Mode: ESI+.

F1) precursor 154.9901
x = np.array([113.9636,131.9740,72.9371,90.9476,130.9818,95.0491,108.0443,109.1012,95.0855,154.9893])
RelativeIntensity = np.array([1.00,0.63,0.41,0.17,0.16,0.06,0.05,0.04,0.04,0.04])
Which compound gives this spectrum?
Reads as inorganic or metal-containing ion. (p = 0.80). Retention 27 s.

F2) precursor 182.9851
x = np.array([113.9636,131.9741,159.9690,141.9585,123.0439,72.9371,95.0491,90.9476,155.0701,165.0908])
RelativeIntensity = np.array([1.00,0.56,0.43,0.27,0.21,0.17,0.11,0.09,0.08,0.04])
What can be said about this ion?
Reads as inorganic or metal-containing ion. (p = 0.80). Retention 42 s.

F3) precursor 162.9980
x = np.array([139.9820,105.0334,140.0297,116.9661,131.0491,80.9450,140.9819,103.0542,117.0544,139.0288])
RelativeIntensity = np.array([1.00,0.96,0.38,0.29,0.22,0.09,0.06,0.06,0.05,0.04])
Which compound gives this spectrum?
Reads as inorganic or metal-containing ion. This scan alone may not settle the call. (p = 0.78). Retention 41 s.

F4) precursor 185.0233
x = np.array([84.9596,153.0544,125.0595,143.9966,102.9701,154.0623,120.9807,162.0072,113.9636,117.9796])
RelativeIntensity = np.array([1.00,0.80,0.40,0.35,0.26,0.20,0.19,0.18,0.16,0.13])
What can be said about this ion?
Reads as calcium adduct ion (CaC5H9N2O3+). This scan alone may not settle the call. (p = 0.91). Retention 27 s.

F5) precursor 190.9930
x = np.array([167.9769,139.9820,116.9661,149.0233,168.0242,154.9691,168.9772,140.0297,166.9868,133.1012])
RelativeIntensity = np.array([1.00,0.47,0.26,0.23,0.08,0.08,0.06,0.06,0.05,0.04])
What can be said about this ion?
Reads as inorganic or metal-containing ion. (p = 0.80). Retention 35 s.

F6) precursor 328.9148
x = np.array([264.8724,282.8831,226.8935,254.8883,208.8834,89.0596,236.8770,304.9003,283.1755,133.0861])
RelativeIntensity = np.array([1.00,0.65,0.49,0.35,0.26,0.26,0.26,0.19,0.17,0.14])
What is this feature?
Reads as inorganic or metal-containing ion. (p = 0.80). Retention 45 s.

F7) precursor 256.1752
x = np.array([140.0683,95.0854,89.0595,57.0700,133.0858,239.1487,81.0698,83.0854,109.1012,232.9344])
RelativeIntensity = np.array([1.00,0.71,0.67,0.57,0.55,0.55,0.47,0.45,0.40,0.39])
ann = ["","C7H11+","C4H9O2+","C4H9+","C6H13O3+","C10H23O6+","C6H9+","C6H11+","C8H13+",""]
What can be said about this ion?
Likely formula C10H22O6 ([M+NH4]+, ion C10H26NO6+). (p = 0.96). Retention 30 s.
Possible structures for C10H22O6 [M+NH4]+ (probability): pentaethylene glycol, OCCOCCOCCOCCOCCO 0.10 | something else 0.90

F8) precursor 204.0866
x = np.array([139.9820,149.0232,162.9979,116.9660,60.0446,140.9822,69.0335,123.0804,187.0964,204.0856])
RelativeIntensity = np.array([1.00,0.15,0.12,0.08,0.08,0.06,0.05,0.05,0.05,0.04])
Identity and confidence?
Ion formula C8H14NO5+; adduct and structure open. This scan alone may not settle the call. Some main peaks are unassigned, so the spectrum may be mixed. Retention 41 s.

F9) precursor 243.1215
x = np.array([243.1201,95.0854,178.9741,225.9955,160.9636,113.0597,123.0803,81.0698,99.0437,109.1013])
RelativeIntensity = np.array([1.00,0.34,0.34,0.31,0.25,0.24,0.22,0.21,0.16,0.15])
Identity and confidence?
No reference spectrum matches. No formula scored well. Neutral losses: C6H10O5 to 81.0698. Small ions: 123.0803 C8H11O+, 113.0597 C6H9O2+, 109.1013 C8H13+, 95.0854 C7H11+, 81.0698 C6H9+. Retention 30 s.

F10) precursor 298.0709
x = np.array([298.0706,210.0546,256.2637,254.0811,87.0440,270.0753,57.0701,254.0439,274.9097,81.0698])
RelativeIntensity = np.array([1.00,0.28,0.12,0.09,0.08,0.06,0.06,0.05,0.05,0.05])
ann = ["C16H12NO5+ precursor","C13H8NO2+","","C15H12NO3+","","C15H12NO4+","","C14H8NO4+","",""]
Best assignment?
Ion formula probably C16H12NO5+. (p = 0.63). Retention 35 s.

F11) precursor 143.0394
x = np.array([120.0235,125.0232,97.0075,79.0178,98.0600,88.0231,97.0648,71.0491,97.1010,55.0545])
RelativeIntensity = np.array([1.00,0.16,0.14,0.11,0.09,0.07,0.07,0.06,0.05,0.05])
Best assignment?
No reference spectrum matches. No formula scored well. Small ions: 98.0600 C5H8NO+, 97.0648 C6H9O+, 71.0491 C4H7O+. Retention 29 s.

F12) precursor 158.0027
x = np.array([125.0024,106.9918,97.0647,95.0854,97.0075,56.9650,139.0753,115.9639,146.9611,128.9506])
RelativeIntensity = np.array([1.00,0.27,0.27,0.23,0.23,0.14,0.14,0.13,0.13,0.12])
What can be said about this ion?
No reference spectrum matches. No formula scored well. Retention 29 s.

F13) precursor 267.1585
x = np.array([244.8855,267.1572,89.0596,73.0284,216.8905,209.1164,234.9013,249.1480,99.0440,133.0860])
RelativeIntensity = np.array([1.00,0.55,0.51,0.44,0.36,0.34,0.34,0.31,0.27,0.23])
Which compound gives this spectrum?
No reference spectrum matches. No formula scored well. Neutral losses: H2O to 249.1480. Small ions: 133.0860 C6H13O3+, 99.0440 C5H7O2+, 89.0596 C4H9O2+, 73.0284 C3H5O2+. Possible markers: 133.0860 (polyethylene glycol unit), 89.0596 (polyethylene glycol unit). Retention 32 s.

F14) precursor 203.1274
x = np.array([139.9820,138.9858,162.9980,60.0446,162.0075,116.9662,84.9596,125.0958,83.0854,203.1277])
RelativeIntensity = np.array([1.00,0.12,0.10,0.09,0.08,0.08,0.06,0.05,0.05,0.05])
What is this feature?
Ion formula probably C10H19O4+. This scan alone may not settle the call. Some main peaks are unassigned, so the spectrum may be mixed. Retention 39 s.

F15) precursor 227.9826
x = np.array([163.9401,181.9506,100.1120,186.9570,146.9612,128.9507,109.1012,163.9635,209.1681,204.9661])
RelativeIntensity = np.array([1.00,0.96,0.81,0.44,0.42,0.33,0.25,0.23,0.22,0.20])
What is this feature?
Reads as iron adduct ion (FeC6H8N2O4+). (p = 0.87). Retention 35 s.

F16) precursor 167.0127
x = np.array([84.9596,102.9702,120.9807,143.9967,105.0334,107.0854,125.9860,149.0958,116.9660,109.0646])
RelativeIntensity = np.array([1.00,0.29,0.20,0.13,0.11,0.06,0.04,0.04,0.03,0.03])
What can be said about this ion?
Reads as inorganic or metal-containing ion. (p = 0.80). Retention 36 s.

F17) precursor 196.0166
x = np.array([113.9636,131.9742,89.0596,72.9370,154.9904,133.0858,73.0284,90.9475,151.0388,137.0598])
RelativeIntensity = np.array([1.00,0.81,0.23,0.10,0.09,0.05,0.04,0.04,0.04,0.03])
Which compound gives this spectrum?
Reads as iron adduct ion (FeC6H10N3O+). (p = 0.73). Retention 30 s.

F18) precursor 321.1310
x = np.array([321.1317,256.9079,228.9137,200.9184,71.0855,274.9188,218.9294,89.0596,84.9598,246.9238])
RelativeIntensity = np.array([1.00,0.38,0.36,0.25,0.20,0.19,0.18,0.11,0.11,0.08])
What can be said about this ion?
Ion formula probably C12H26KO7+. This ion alone may not settle the call. Some main peaks are unassigned, so the spectrum may be mixed. Retention 29 s.

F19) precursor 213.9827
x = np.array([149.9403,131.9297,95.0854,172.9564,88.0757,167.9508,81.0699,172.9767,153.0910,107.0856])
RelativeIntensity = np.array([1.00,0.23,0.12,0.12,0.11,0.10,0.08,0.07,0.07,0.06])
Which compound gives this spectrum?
Reads as inorganic or metal-containing ion. This scan alone may not settle the call. (p = 0.78). Retention 41 s.

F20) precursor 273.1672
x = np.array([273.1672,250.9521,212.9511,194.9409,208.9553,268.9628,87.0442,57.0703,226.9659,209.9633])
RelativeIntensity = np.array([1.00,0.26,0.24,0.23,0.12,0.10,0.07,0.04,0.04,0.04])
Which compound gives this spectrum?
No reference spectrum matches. No formula scored well. Small ions: 57.0703 C4H9+. Retention 26 s.

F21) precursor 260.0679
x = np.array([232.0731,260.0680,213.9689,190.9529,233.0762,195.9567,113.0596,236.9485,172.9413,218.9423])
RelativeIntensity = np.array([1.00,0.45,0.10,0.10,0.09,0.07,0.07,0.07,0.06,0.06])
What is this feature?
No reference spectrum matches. No formula scored well. Neutral losses: CO to 232.0731. Small ions: 113.0596 C6H9O2+. Retention 33 s.

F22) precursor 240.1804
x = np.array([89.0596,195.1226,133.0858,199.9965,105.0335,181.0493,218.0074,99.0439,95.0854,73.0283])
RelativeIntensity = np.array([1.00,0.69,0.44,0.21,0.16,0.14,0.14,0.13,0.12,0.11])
ann = ["C4H9O2+","C8H19O5+","","","","","","C5H7O2+","C7H11+","C3H5O2+"]
What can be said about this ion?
Likely 3,6,9,12-Tetraoxatetradecan-1-ol, CCOCCOCCOCCOCCO (C10H22O5, [M+NH4]+). Class: Organooxygen compounds. This scan alone may not settle the call. (p = 0.72). Retention 31 s.
Possible structures for C10H22O5 [M+NH4]+ (probability): 3,6,9,12-Tetraoxatetradecan-1-ol, CCOCCOCCOCCOCCO 0.72 | something else 0.28

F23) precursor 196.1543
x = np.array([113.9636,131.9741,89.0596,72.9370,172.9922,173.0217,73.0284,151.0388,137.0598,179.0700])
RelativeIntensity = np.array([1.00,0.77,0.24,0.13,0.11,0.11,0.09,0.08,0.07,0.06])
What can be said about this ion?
Ion formula C8H22NO4+; adduct and structure open. This scan alone may not settle the call. Some main peaks are unassigned, so the spectrum may be mixed. Retention 27 s.

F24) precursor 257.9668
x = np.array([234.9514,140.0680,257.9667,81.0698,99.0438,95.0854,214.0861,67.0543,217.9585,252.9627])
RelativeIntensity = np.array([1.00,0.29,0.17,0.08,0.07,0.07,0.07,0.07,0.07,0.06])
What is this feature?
Reads as inorganic or metal-containing ion. This scan alone may not settle the call. (p = 0.78). Retention 28 s.

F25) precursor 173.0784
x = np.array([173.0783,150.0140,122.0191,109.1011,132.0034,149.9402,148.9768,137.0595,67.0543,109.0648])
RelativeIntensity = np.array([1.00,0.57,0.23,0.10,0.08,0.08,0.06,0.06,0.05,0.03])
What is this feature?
Ion formula C6H14NaO4+; adduct and structure open. This ion alone may not settle the call. Retention 26 s.

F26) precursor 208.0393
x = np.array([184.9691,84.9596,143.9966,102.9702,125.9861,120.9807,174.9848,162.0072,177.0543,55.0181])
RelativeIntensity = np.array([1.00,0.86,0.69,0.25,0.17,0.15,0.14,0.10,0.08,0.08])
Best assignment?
Reads as calcium adduct ion (CaC7H10N3O2+). This scan alone may not settle the call. (p = 0.79). Retention 29 s.

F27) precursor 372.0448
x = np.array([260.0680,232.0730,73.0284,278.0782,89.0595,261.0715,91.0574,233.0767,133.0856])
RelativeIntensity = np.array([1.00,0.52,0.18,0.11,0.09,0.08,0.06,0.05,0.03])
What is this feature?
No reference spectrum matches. Tentative formulas, best first: C15H15N3NaO3S2+, score 0.09. Small ions: 89.0595 C4H9O2+, 73.0284 C3H5O2+. Retention 32 s.

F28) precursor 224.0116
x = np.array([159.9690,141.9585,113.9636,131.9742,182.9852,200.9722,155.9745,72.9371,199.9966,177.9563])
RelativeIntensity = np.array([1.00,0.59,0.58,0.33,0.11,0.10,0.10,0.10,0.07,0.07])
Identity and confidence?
Reads as inorganic or metal-containing ion. (p = 0.80). Retention 41 s.

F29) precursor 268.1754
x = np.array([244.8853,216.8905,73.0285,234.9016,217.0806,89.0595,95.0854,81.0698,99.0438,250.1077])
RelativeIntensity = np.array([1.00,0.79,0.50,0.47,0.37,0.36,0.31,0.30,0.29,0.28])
ann = ["","","C3H5O2+","","","C4H9O2+","C7H11+","C6H9+","C5H7O2+",""]
Annotation?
Ion formula probably C11H26NO6+. (p = 0.56). Retention 42 s.

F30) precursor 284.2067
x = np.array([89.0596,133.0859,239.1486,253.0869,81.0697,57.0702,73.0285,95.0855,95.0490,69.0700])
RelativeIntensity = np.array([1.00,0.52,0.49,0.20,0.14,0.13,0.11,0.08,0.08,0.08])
ann = ["C4H9O2+","C6H13O3+","C10H23O6+","","C6H9+","C4H9+","C3H5O2+","C7H11+","C6H7O+","C5H9+"]
Identity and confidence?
Likely formula C12H26O6 ([M+NH4]+, ion C12H30NO6+). (p = 0.73). Retention 46 s.

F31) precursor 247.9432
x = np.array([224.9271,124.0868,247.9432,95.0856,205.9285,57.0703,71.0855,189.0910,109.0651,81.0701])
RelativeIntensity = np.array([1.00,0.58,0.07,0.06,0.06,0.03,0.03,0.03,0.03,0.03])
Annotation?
Reads as inorganic or metal-containing ion. This scan alone may not settle the call. (p = 0.78). Retention 39 s.

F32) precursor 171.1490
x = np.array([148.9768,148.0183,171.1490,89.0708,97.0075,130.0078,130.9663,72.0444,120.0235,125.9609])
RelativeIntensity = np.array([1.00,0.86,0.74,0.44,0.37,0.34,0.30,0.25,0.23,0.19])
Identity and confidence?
Ion formula C9H19N2O+; adduct and structure open. This scan alone may not settle the call. Some main peaks are unassigned, so the spectrum may be mixed. Retention 32 s.

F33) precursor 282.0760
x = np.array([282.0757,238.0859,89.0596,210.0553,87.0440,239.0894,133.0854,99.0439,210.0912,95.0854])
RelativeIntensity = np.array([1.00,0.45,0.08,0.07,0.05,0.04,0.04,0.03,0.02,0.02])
ann = ["C16H12NO4+ precursor","C15H12NO2+","","C13H8NO2+","","","","","C14H12NO+",""]
What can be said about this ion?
Ion formula probably C16H12NO4+. (p = 0.63). Retention 43 s.

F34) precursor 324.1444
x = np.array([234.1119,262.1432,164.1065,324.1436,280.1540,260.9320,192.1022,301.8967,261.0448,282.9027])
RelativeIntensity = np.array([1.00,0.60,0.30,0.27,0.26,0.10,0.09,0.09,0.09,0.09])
ann = ["C13H16NO3+","C15H20NO3+","C10H14NO+","C16H22NO6+ precursor","C15H22NO4+","","C11H14NO2+","","",""]
What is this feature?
Ion formula probably C16H22NO6+. (p = 0.63). Retention 46 s.

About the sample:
MS platform: Q Exactive
Preparation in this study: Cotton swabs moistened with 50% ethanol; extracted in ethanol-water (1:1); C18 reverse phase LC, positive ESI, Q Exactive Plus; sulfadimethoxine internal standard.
Run type: standard
Method: C18 positive ESI Q Exactive Plus
Dataset: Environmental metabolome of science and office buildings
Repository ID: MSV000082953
